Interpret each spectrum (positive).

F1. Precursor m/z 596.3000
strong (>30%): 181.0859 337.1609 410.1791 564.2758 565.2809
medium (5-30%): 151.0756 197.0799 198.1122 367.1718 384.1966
The ion is C28H47NNaO11+. Elutes at 13.5 min.

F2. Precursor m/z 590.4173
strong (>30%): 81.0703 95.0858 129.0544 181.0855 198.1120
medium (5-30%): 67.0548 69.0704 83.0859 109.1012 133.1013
Tentatively the lipid LPE 26:2 (C31H60NO7P, [M+H]+). Elutes at 13.5 min.
Annotated peaks: 198.1120 C10H16NO3+; 181.0855 C10H13O3+; 133.1013 C10H13+; 129.0544 C6H9O3+; 109.1012 C8H13+; 95.0858 C7H11+; 83.0859 C6H11+; 81.0703 C6H9+; 69.0704 C5H9+; 67.0548 C5H7+

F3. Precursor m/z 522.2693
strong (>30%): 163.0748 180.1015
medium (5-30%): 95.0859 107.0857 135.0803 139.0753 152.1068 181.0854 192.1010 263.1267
Tentative composition C27H40NO9+. Elutes at 13.5 min.
Annotated peaks: 180.1015 C10H14NO2+; 163.0748 C10H11O2+; 152.1068 C9H14NO+; 139.0753 C8H11O2+; 135.0803 C9H11O+; 107.0857 C8H11+; 95.0859 C7H11+

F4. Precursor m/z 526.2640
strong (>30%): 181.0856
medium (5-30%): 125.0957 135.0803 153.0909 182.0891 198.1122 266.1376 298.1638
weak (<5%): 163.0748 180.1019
Tentative composition C26H40NO10+. Elutes at 13.5 min.
Annotated peaks: 198.1122 C10H16NO3+; 181.0856 C10H13O3+; 153.0909 C9H13O2+; 135.0803 C9H11O+; 125.0957 C8H13O+

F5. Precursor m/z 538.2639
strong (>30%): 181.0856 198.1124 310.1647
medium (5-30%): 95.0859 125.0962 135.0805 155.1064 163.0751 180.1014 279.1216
Tentative composition C27H40NO10+. Elutes at 13.6 min.
Annotated peaks: 310.1647 C16H24NO5+; 198.1124 C10H16NO3+; 181.0856 C10H13O3+; 163.0751 C10H11O2+; 155.1064 C9H15O2+; 135.0805 C9H11O+; 125.0962 C8H13O+; 95.0859 C7H11+

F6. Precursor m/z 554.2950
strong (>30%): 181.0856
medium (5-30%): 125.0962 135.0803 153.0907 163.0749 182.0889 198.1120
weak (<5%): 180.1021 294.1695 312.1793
Tentative composition C28H44NO10+. Elutes at 13.7 min.
Annotated peaks: 294.1695 C16H24NO4+; 198.1120 C10H16NO3+; 181.0856 C10H13O3+; 180.1021 C10H14NO2+; 163.0749 C10H11O2+; 153.0907 C9H13O2+; 135.0803 C9H11O+; 125.0962 C8H13O+
Candidates for C28H43NO10 [M+H]+, with the chance of each: 0.12 C=C1CC(OC)(C(O)C(=O)NC2OCOC3C2OC(CC2CC(C)=CC(=O)O2)C(C)(C)C3OC)OC(C)C1C (in silico); 0.03 C=C1CC(OC)(C(O)C(=O)NC2OCOC3C2OC(CC=CC=CC(=O)OC)C(C)(C)C3OC)OC(C)C1C (in silico); 0.85 not listed

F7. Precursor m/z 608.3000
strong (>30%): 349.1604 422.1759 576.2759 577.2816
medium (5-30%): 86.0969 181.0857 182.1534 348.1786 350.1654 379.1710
Mass differences fit CH4O to 576.2759. By mass alone: 86.0969 C5H12N+. Elutes at 13.7 min.

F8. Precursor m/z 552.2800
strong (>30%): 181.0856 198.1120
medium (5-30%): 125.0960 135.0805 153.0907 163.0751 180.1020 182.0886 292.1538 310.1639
No annotation. Elutes at 13.8 min.

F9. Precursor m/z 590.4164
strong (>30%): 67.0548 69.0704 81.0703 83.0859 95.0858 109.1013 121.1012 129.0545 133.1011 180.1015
Likely formula C31H60NO7P ([M+H]+, ion C31H61NO7P+). Likely class: Glycerophospholipids. Elutes at 14.0 min.
Annotated peaks: 180.1015 C10H14NO2+; 133.1011 C10H13+; 129.0545 C6H9O3+; 121.1012 C9H13+; 109.1013 C8H13+; 95.0858 C7H11+; 83.0859 C6H11+; 81.0703 C6H9+; 69.0704 C5H9+; 67.0548 C5H7+

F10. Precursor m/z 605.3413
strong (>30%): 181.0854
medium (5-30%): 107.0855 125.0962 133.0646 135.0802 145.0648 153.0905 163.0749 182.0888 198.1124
Tentative composition C32H49N2O9+. Elutes at 14.0 min.
Annotated peaks: 198.1124 C10H16NO3+; 181.0854 C10H13O3+; 163.0749 C10H11O2+; 153.0905 C9H13O2+; 145.0648 C10H9O+; 135.0802 C9H11O+; 133.0646 C9H9O+; 125.0962 C8H13O+; 107.0855 C8H11+

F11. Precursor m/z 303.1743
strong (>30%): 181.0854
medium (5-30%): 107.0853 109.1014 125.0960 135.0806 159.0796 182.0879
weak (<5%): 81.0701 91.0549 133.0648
By mass alone: 109.1014 C8H13+, 107.0853 C8H11+. Elutes at 14.0 min.

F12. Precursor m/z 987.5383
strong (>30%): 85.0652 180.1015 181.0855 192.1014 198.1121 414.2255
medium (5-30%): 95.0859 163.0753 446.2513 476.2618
Tentative composition C52H79N2O16+. Elutes at 14.1 min.
Annotated peaks: 476.2618 C33H34NO2+; 446.2513 C22H38O9+•; 414.2255 C21H34O8+•; 198.1121 C10H16NO3+; 181.0855 C10H13O3+; 180.1015 C10H14NO2+; 163.0753 C10H11O2+; 95.0859 C7H11+; 85.0652 C5H9O+

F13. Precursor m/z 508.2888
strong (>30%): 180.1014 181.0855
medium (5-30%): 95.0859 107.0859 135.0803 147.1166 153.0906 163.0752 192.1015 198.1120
By mass alone: 147.1166 C11H15+, 107.0859 C8H11+, 95.0859 C7H11+. Elutes at 14.2 min.

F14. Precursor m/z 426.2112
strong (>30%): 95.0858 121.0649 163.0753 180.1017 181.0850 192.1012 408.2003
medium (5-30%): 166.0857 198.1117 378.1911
Tentative composition C21H32NO8+. Elutes at 14.2 min.
Annotated peaks: 378.1911 C20H28NO6+ loss of CH4O2; 180.1017 C10H14NO2+; 163.0753 C10H11O2+; 121.0649 C8H9O+; 95.0858 C7H11+
Candidates for C21H31NO8 [M+H]+, with the chance of each: 0.14 CC(=O)OC1CCN2CC=C(COC(=O)C(OC(C)=O)(C(C)C)C(C)OC(C)=O)C12; 0.86 not listed

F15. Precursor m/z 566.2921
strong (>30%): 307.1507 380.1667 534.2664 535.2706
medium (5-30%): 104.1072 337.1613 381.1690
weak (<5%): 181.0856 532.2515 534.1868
[M+Na]+ of C27H45NO10; a weak lead is C=C1CC(OC)(C(O)C(=O)NC2OCOC3C2OC(CC(O)CCCC=O)C(C)(C)C3OC)OC(C)C1C or something close to it. Elutes at 14.3 min.
Annotated peaks: 534.2664 C26H41NNaO9+ loss of CH4O; 181.0856 C10H13O3+; 104.1072 C5H14NO+
Candidates for C27H45NO10 [M+Na]+, with the chance of each: 0.42 C=C1CC(OC)(C(O)C(=O)NC2OCOC3C2OC(CC(O)CCCC=O)C(C)(C)C3OC)OC(C)C1C; 0.21 C=C1CC(OC)(C(O)C(=O)NC2OCOC3C2OC(CC2CCCC(O)O2)C(C)(C)C3OC)OC(C)C1C; 0.07 C=C1CC(OC)(C(O)C(=O)NC2OCOC3CC(C)(C)C(CC(O)CCCC(=O)OC)OC32)OC(C)C1C; 0.30 not listed

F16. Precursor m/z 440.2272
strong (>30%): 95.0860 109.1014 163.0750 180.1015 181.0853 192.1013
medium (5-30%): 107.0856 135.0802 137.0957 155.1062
Tentative composition C22H34NO8+. Elutes at 14.3 min.
Annotated peaks: 180.1015 C10H14NO2+; 163.0750 C10H11O2+; 155.1062 C9H15O2+; 137.0957 C9H13O+; 135.0802 C9H11O+; 109.1014 C8H13+; 107.0856 C8H11+; 95.0860 C7H11+

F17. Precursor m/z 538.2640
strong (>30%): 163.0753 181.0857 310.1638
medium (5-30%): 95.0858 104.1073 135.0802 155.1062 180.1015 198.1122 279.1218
Tentative composition C27H40NO10+. Elutes at 14.3 min.
Annotated peaks: 198.1122 C10H16NO3+; 181.0857 C10H13O3+; 180.1015 C10H14NO2+; 163.0753 C10H11O2+; 155.1062 C9H15O2+; 135.0802 C9H11O+; 104.1073 C5H14NO+; 95.0858 C7H11+

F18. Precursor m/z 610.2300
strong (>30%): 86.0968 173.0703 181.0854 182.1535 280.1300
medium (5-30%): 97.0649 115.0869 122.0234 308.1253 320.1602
By mass alone: 115.0869 C5H11N2O+, 97.0649 C6H9O+, 86.0968 C5H12N+. Possible markers: 86.0968 (leucine or isoleucine immonium). Elutes at 14.3 min.

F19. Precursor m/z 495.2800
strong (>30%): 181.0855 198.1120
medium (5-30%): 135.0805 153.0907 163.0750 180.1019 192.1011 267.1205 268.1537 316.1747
Formula candidates: C24H39N4O7+ (100% of fragment height). Elutes at 14.4 min.

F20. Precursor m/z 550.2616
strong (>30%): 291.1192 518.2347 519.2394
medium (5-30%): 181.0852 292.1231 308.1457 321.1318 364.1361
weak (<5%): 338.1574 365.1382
Likely formula C26H41NO10 ([M+Na]+, ion C26H41NNaO10+). Elutes at 14.4 min.

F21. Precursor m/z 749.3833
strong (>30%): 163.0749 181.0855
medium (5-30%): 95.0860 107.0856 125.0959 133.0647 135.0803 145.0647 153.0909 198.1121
By mass alone: 107.0856 C8H11+, 95.0860 C7H11+. Elutes at 14.4 min.

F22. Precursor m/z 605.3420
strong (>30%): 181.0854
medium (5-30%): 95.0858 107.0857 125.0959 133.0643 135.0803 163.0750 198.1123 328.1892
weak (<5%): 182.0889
Tentative composition C32H49N2O9+. Elutes at 14.4 min.

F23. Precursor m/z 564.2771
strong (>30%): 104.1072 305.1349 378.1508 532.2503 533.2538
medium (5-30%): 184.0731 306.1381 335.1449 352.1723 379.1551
Likely formula C27H43NO10 ([M+Na]+, ion C27H43NNaO10+). Elutes at 14.5 min.

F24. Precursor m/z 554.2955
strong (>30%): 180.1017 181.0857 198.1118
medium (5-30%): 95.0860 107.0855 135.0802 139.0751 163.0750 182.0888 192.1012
Tentative composition C28H44NO10+. Elutes at 14.6 min.
Annotated peaks: 181.0857 C10H13O3+; 180.1017 C10H14NO2+; 163.0750 C10H11O2+; 139.0751 C8H11O2+; 135.0802 C9H11O+; 107.0855 C8H11+; 95.0860 C7H11+
Candidates for C28H43NO10 [M+H]+, with the chance of each: 0.12 C=C1CC(OC)(C(O)C(=O)NC2OCOC3C2OC(CC2CC(C)=CC(=O)O2)C(C)(C)C3OC)OC(C)C1C (in silico); 0.03 C=C1CC(OC)(C(O)C(=O)NC2OCOC3C2OC(CC=CC=CC(=O)OC)C(C)(C)C3OC)OC(C)C1C (in silico); 0.85 not listed

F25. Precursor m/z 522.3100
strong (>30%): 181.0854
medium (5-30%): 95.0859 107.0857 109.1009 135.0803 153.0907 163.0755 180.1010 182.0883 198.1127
By mass alone: 109.1009 C8H13+, 107.0857 C8H11+, 95.0859 C7H11+. Elutes at 14.6 min.

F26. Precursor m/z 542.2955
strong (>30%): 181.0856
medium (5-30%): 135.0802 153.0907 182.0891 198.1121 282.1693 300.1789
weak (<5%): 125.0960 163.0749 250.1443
Tentative composition C27H44NO10+. This ion alone may not settle the call. Elutes at 14.7 min.
Annotated peaks: 198.1121 C10H16NO3+; 181.0856 C10H13O3+; 153.0907 C9H13O2+; 135.0802 C9H11O+; 125.0960 C8H13O+

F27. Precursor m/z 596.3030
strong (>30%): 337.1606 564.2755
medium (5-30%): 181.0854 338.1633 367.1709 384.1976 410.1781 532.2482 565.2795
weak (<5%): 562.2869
The ion is C28H47NNaO11+. Elutes at 14.7 min.

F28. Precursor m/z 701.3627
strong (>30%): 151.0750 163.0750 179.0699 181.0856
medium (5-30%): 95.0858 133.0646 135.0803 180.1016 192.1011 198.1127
By mass alone: 95.0858 C7H11+. Elutes at 14.7 min.

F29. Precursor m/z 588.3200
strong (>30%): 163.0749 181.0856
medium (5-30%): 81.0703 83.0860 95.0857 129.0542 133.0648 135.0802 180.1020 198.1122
By mass alone: 95.0857 C7H11+, 83.0860 C6H11+, 81.0703 C6H9+. Elutes at 14.8 min.

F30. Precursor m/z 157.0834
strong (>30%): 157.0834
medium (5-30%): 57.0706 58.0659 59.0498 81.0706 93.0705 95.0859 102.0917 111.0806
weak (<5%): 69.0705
By mass alone: 59.0498 C3H7O+, 57.0706 C4H9+. Elutes at 14.9 min.

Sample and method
Acquired on: Q Exactive
Preparation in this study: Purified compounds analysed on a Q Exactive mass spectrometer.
Run details: run type: standard; method: Q Exactive
Title: Theonella swinhoei standards
Accession: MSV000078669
